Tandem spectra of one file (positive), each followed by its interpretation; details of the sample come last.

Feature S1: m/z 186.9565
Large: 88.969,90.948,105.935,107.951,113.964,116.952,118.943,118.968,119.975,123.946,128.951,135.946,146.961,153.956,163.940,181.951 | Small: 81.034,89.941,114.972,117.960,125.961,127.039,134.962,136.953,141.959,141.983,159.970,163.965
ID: Reads as inorganic or metal-containing ion. Observed at 1.5 min.

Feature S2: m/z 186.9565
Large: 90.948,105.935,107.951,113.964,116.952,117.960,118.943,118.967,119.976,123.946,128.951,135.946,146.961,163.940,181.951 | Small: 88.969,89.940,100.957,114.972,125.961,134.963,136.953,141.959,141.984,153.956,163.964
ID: Reads as inorganic or metal-containing ion. Observed at 1.7 min.

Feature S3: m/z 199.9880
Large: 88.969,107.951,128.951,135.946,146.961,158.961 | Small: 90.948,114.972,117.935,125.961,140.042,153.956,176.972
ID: Reads as inorganic or metal-containing ion. Observed at 1.5 min.

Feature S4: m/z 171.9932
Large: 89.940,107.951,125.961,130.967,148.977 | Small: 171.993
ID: Reads as inorganic or metal-containing ion. Observed at 1.5 min.

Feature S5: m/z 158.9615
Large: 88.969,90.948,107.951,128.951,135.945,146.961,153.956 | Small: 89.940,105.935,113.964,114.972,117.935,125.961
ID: Reads as inorganic or metal-containing ion. Observed at 1.7 min.

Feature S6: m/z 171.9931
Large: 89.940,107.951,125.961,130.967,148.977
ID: Reads as inorganic or metal-containing ion. Observed at 1.7 min.

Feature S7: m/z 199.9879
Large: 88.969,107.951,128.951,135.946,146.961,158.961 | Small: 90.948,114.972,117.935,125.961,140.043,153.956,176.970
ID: Reads as inorganic or metal-containing ion. Observed at 1.7 min.

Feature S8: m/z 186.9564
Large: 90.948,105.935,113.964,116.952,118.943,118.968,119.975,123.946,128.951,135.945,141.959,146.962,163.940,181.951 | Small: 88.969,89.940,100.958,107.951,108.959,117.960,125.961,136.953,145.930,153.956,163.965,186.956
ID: Reads as inorganic or metal-containing ion. Observed at 1.6 min.

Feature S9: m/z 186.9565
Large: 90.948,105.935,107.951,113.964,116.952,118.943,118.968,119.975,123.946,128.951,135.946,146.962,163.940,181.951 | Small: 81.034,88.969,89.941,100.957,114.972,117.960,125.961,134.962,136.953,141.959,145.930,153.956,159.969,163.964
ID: Reads as inorganic or metal-containing ion. Observed at 1.4 min.

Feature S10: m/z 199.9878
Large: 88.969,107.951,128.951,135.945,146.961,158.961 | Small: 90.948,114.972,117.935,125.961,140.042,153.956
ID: Reads as inorganic or metal-containing ion. Observed at 1.4 min.

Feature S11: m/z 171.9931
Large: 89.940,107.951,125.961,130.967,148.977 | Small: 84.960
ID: Reads as inorganic or metal-containing ion. Observed at 1.6 min.

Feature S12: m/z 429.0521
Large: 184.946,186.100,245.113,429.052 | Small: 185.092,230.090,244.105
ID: Formula candidates: C17H18ClN2O7S+ 0.16. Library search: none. Observed at 1.4 min.

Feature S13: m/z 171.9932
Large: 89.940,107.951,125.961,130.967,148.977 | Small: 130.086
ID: Reads as inorganic or metal-containing ion. Observed at 1.4 min.

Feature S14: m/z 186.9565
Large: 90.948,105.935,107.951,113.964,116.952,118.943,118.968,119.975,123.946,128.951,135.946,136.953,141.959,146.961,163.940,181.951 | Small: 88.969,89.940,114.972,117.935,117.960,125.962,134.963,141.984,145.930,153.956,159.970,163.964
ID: Reads as inorganic or metal-containing ion. Observed at 1.8 min.

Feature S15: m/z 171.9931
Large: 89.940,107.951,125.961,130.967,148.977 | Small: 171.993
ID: Reads as inorganic or metal-containing ion. Observed at 1.8 min.

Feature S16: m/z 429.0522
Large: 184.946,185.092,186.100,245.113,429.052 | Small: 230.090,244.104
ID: Formula candidates: C17H18ClN2O7S+ 0.16. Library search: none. Observed at 1.5 min.

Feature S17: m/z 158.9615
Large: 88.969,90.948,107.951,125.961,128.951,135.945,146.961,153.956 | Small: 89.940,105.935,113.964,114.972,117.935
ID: Reads as inorganic or metal-containing ion. Observed at 1.6 min.

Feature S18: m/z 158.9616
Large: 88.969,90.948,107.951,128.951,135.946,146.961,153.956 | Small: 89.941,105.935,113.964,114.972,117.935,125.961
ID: Reads as inorganic or metal-containing ion. Observed at 1.5 min.

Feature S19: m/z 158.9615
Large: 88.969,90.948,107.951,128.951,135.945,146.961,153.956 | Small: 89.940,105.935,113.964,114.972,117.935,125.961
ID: Reads as inorganic or metal-containing ion. Observed at 1.6 min.

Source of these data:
Species: Stachytarpheta cayennensis
Instrument: Q Exactive
Preparation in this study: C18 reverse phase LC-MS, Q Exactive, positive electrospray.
Latitude and longitude as deposited: 21.64 N, 158.07 W
Material: plant
Extract: methanol-water (4:1)
Method: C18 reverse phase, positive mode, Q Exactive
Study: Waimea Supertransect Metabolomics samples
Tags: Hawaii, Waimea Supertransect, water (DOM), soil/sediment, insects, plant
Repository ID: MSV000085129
